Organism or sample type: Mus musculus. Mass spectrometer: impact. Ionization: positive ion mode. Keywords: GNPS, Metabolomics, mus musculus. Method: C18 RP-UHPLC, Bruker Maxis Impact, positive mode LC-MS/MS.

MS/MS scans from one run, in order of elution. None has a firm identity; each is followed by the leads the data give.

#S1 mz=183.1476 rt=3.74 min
72.0807  100 C4H10N+
73.0843  5
85.0647  5 C5H9O+ loss of C5H10N2
97.9678  8
113.9631  11
116.9714  5
118.9419  13
136.9506  9
150.9508  5
Tentative composition C10H19N2O+. Confidence 0.84.

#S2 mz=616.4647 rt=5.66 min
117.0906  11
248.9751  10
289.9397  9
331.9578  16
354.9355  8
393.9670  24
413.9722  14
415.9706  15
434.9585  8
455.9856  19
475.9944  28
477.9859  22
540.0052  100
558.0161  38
Tentative composition C30H66NO11+. This scan alone may not settle the call. Much of the strong signal is not assigned to this ion.

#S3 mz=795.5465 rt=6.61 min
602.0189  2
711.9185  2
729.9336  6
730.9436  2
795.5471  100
Tentative composition C39H80NaO14+. This ion alone may not settle the call.

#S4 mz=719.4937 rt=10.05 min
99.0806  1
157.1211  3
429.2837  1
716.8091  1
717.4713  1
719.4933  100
Formula candidates: C38H71O12+ (score 0.13, explains 84%).
